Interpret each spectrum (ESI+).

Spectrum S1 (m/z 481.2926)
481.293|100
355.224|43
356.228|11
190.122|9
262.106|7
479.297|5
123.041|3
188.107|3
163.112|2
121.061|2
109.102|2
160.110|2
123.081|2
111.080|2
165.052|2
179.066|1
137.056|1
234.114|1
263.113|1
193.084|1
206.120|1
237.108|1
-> Best ion formula, uncertain: C28H42NaO5+. Estimated probability 0.56. Retention 6.0 min.
Peak formulas, by exact mass: 111.080 = C7H11O+; 121.061 = C6H10NaO+; 163.112 = C11H15O+; 481.293 = C28H42NaO5+ (precursor)
Candidates for C28H42O5 [M+Na]+, with the chance of each: Chaxine B, CC(C)C(C)C=CC(C)C1CCC2C(=CC(=O)OC3(C)CCC(O)CC3=O)C(=O)CCC21C (0.17); other (0.83)

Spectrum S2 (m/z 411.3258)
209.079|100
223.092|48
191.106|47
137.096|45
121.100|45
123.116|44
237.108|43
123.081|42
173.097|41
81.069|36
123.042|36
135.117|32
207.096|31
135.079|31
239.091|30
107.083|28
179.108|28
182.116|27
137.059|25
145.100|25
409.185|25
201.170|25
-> Best ion formula, uncertain: C28H43O2+. Retention 6.1 min.

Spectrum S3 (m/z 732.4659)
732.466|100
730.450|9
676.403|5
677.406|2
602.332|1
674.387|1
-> Mass differences fit C4H8 to 676.403. Candidate ion formulas, none certain: C41H66NO10+, score 0.13. Retention 6.6 min.

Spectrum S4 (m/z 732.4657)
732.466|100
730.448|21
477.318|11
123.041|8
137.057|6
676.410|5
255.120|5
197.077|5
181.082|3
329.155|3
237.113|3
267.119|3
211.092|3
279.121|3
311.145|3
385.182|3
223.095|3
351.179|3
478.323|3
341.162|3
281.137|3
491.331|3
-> Candidate ion formulas, none certain: C39H67NNaO10+, score 0.11. Retention 6.7 min.

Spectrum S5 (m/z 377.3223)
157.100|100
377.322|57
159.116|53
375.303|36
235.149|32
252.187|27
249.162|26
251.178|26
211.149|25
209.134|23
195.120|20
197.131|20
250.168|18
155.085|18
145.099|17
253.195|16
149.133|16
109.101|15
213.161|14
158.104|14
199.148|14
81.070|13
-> Best ion formula, uncertain: C28H41+. A better scan would help confirm this. Estimated probability 0.75. Retention 5.7 min.
Peak formulas, by exact mass: 81.070 = C6H9+; 109.101 = C8H13+; 149.133 = C11H17+; 155.085 = C12H11+; 157.100 = C12H13+; 159.116 = C12H15+; 197.131 = C15H17+ loss of C13H24; 199.148 = C15H19+ loss of C13H22; 211.149 = C16H19+ loss of C12H22; 249.162 = C19H21+ loss of C9H20; 251.178 = C19H23+ loss of C9H18; 252.187 = C19H24+•; 253.195 = C19H25+ loss of C9H16; 377.322 = C28H41+ (precursor)

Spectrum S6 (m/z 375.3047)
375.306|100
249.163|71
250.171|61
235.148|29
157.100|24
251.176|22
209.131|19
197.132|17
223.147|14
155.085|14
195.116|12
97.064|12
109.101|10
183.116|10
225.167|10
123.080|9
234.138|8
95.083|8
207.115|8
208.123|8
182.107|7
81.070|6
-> Best ion formula, uncertain: C28H39+. Estimated probability 0.78. Retention 6.0 min.
Peak formulas, by exact mass: 81.070 = C6H9+; 109.101 = C8H13+; 155.085 = C12H11+; 157.100 = C12H13+; 183.116 = C14H15+ loss of C14H24; 195.116 = C15H15+ loss of C13H24; 197.132 = C15H17+ loss of C13H22; 207.115 = C16H15+ loss of C12H24; 208.123 = C16H16+•; 209.131 = C16H17+ loss of C12H22; 223.147 = C17H19+ loss of C11H20; 234.138 = C18H18+•; 235.148 = C18H19+ loss of C10H20; 249.163 = C19H21+ loss of C9H18; 250.171 = C19H22+•; 375.306 = C28H39+ (precursor)

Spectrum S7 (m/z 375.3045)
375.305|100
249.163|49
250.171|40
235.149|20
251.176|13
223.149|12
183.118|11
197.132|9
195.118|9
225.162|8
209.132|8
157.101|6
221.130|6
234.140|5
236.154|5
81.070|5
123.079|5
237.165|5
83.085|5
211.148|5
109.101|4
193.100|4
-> Best ion formula, uncertain: C28H39+. A better scan would help confirm this. Estimated probability 0.76. Retention 6.1 min.
Peak formulas, by exact mass: 81.070 = C6H9+; 83.085 = C6H11+; 109.101 = C8H13+; 157.101 = C12H13+; 193.100 = C15H13+ loss of C13H26; 195.118 = C15H15+ loss of C13H24; 197.132 = C15H17+ loss of C13H22; 209.132 = C16H17+ loss of C12H22; 211.148 = C16H19+ loss of C12H20; 221.130 = C17H17+ loss of C11H22; 223.149 = C17H19+ loss of C11H20; 225.162 = C17H21+ loss of C11H18; 234.140 = C18H18+•; 237.165 = C18H21+ loss of C10H18; 249.163 = C19H21+ loss of C9H18; 250.171 = C19H22+•; 375.305 = C28H39+ (precursor)

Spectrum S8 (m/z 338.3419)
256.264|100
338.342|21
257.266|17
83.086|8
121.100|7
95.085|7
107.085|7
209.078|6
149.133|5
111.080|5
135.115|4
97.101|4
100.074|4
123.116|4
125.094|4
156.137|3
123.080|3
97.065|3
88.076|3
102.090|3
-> [M+H]+ of C22H43NO; a weak lead is N-cyclohexylhexadecanamide, CCCCCCCCCCCCCCCC(=O)NC1CCCCC1 or something close to it. Estimated probability 0.69. Retention 6.7 min.
Peak formulas, by exact mass: 83.086 = C6H11+; 95.085 = C7H11+; 107.085 = C8H11+; 111.080 = C7H11O+; 121.100 = C9H13+; 256.264 = C16H34NO+ loss of C6H10; 338.342 = C22H44NO+ (precursor)
Candidates for C22H43NO [M+H]+, with the chance of each: N-cyclohexylhexadecanamide, CCCCCCCCCCCCCCCC(=O)NC1CCCCC1 (0.69); other (0.31)

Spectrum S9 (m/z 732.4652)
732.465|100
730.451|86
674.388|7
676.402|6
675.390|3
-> Candidate ion formulas, none certain: C39H67NNaO10+, score 0.08. Retention 6.7 min.

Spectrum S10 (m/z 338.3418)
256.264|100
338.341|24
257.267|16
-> Likely N-cyclohexylhexadecanamide, CCCCCCCCCCCCCCCC(=O)NC1CCCCC1 or a close isomer (C22H43NO, [M+H]+). Estimated probability 0.73. Retention 6.7 min.
Peak formulas, by exact mass: 256.264 = C16H34NO+ loss of C6H10; 338.341 = C22H44NO+ (precursor)
Candidates for C22H43NO [M+H]+, with the chance of each: N-cyclohexylhexadecanamide, CCCCCCCCCCCCCCCC(=O)NC1CCCCC1 (0.73); other (0.27)

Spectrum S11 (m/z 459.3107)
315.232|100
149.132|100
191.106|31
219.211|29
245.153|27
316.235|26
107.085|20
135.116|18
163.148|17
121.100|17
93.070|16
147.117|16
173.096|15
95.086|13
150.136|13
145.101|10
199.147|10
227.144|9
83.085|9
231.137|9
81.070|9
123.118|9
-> [M+H]+ of C28H42O5; a weak lead is Chaxine B, CC(C)C(C)C=CC(C)C1CCC2C(=CC(=O)OC3(C)CCC(O)CC3=O)C(=O)CCC21C or something close to it. Estimated probability 0.50. Retention 6.0 min.
Peak formulas, by exact mass: 81.070 = C6H9+; 83.085 = C6H11+; 93.070 = C7H9+; 95.086 = C7H11+; 107.085 = C8H11+; 121.100 = C9H13+; 135.116 = C10H15+; 145.101 = C11H13+; 147.117 = C11H15+; 149.132 = C11H17+; 163.148 = C12H19+; 173.096 = C12H13O+; 191.106 = C12H15O2+; 199.147 = C15H19+; 219.211 = C16H27+; 231.137 = C15H19O2+; 245.153 = C16H21O2+; 315.232 = C21H31O2+ loss of C7H12O3
Candidates for C28H42O5 [M+H]+, with the chance of each: Chaxine B, CC(C)C(C)C=CC(C)C1CCC2C(=CC(=O)OC3(C)CCC(O)CC3=O)C(=O)CCC21C (0.41); CC(C)C(C)C=CC(C)C1CCC2C(=CC(=O)OC3CCC(C)(O)C(=O)C3)C(=O)CCC21C (0.16); other (0.43)

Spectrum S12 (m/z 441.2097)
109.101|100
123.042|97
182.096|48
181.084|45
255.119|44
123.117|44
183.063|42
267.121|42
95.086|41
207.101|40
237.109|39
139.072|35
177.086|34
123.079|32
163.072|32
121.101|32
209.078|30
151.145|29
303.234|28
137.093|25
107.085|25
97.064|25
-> C20H34NaO9+; most likely C20H34O9 as [M+Na]+. No structure assigned. A better scan would help confirm this. Estimated probability 0.75. Retention 6.2 min.
Peak formulas, by exact mass: 95.086 = C7H11+; 97.064 = C6H9O+; 107.085 = C8H11+; 109.101 = C8H13+; 121.101 = C9H13+; 123.117 = C9H15+; 137.093 = C7H14NaO+; 139.072 = C6H12NaO2+; 163.072 = C8H12NaO2+; 181.084 = C8H14NaO3+; 183.063 = C7H12NaO4+; 207.101 = C12H15O3+; 209.078 = C9H14NaO4+; 237.109 = C11H18NaO4+; 255.119 = C11H20NaO5+ loss of C9H14O4

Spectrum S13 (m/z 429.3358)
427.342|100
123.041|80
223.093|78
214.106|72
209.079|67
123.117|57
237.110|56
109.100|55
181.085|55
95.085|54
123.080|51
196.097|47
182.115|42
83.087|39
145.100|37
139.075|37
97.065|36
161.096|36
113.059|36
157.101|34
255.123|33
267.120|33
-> Best ion formula, uncertain: C28H45O3+. Retention 6.3 min.

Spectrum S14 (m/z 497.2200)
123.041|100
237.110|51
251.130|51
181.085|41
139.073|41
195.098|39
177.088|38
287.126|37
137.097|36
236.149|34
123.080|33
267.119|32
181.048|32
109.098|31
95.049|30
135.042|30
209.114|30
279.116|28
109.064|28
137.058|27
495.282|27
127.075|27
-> Best ion formula, uncertain: C28H33O8+. A better scan would help confirm this. Some main peaks are unassigned, so the spectrum may be mixed. Retention 5.6 min.

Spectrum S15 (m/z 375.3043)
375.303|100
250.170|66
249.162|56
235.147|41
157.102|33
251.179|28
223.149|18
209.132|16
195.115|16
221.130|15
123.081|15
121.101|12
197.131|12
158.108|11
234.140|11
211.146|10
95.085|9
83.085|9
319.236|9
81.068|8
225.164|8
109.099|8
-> Best ion formula, uncertain: C28H39+. Estimated probability 0.78. Retention 6.1 min.
Peak formulas, by exact mass: 81.068 = C6H9+; 83.085 = C6H11+; 95.085 = C7H11+; 121.101 = C9H13+; 157.102 = C12H13+; 195.115 = C15H15+ loss of C13H24; 197.131 = C15H17+ loss of C13H22; 209.132 = C16H17+ loss of C12H22; 211.146 = C16H19+ loss of C12H20; 225.164 = C17H21+ loss of C11H18; 234.140 = C18H18+•; 235.147 = C18H19+ loss of C10H20; 249.162 = C19H21+ loss of C9H18; 250.170 = C19H22+•; 251.179 = C19H23+ loss of C9H16; 375.303 = C28H39+ (precursor)

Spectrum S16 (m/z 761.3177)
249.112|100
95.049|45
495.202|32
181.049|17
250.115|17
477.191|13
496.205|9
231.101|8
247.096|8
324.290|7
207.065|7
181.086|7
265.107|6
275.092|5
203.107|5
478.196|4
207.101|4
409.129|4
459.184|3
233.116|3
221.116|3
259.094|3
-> Best ion formula, uncertain: C42H49O13+. A better scan would help confirm this. Estimated probability 0.76. Retention 5.5 min.
Peak formulas, by exact mass: 95.049 = C6H7O+; 181.049 = C9H9O4+; 181.086 = C10H13O3+; 203.107 = C13H15O2+; 207.065 = C11H11O4+; 231.101 = C14H15O3+; 247.096 = C14H15O4+; 249.112 = C14H17O4+; 265.107 = C14H17O5+; 275.092 = C15H15O5+; 477.191 = C28H29O7+

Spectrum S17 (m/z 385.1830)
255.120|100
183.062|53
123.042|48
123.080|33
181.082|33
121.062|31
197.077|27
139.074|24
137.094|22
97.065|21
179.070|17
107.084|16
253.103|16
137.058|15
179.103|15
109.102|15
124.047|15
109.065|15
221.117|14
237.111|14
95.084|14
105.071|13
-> By mass alone: 109.102 C8H13+. Candidate ion formulas, none certain: C17H30NaO8+, score 0.19. Retention 6.3 min.

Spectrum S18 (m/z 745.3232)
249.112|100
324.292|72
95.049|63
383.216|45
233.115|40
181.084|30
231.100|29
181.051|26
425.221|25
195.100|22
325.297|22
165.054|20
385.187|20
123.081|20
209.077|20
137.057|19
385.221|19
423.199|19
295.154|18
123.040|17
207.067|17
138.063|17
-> C42H49O12+; most likely C42H48O12 as [M+H]+. No structure assigned. A better scan would help confirm this. Estimated probability 0.86. Retention 5.5 min.
Peak formulas, by exact mass: 95.049 = C6H7O+; 165.054 = C9H9O3+; 195.100 = C11H15O3+; 231.100 = C14H15O3+; 233.115 = C14H17O3+; 249.112 = C14H17O4+; 295.154 = C16H23O5+; 385.187 = C19H29O8+; 385.221 = C20H33O7+; 423.199 = C22H31O8+

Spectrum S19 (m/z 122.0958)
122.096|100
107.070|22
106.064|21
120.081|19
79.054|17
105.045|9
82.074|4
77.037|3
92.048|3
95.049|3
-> C8H12N+; most likely C8H11N as [M+H]+. No structure assigned. Retention 6.5 min.

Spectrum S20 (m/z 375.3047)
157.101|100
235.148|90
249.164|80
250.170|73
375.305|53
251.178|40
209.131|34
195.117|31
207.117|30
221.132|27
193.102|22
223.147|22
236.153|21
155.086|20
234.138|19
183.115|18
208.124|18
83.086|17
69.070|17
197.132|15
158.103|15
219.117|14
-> Best ion formula, uncertain: C28H39+. A better scan would help confirm this. Estimated probability 0.76. Retention 6.0 min.
Peak formulas, by exact mass: 69.070 = C5H9+; 83.086 = C6H11+; 155.086 = C12H11+; 157.101 = C12H13+; 183.115 = C14H15+ loss of C14H24; 193.102 = C15H13+ loss of C13H26; 195.117 = C15H15+ loss of C13H24; 197.132 = C15H17+ loss of C13H22; 207.117 = C16H15+ loss of C12H24; 208.124 = C16H16+•; 209.131 = C16H17+ loss of C12H22; 219.117 = C17H15+ loss of C11H24; 221.132 = C17H17+ loss of C11H22; 223.147 = C17H19+ loss of C11H20; 234.138 = C18H18+•; 235.148 = C18H19+ loss of C10H20; 249.164 = C19H21+ loss of C9H18; 250.170 = C19H22+•; 251.178 = C19H23+ loss of C9H16; 375.305 = C28H39+ (precursor)

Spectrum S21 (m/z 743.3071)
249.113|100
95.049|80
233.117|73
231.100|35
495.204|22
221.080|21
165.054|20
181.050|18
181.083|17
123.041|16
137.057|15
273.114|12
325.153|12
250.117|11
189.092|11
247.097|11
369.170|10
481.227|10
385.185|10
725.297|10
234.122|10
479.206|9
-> Best ion formula, uncertain: C42H47O12+. This ion alone may not settle the call. Estimated probability 0.85. Retention 5.4 min.
Peak formulas, by exact mass: 95.049 = C6H7O+; 165.054 = C9H9O3+; 221.080 = C12H13O4+; 231.100 = C14H15O3+; 233.117 = C14H17O3+; 247.097 = C14H15O4+; 249.113 = C14H17O4+; 369.170 = C22H25O5+; 385.185 = C19H29O8+; 479.206 = C28H31O7+; 725.297 = C42H45O11+ loss of H2O

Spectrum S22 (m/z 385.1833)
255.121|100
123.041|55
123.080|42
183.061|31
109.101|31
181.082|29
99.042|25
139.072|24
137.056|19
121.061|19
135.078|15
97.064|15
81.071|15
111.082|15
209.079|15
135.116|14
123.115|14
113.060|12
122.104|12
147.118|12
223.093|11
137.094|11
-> By mass alone: 135.116 C10H15+, 109.101 C8H13+, 81.071 C6H9+. Retention 6.2 min.

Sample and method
Species: Paraphoma fimeti
MS platform: impact HD
Study design: Diverse fungal isolates were grown on a Cheerios-based medium and their extracts profiled by LC-MS/MS for GNPS molecular networking. Runs include fungal samples, medium controls, blanks and pooled QC.
Preparation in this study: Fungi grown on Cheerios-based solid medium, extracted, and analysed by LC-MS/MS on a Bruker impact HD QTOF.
Medium: Cheerios-based medium
Material: fungal culture extract
Project: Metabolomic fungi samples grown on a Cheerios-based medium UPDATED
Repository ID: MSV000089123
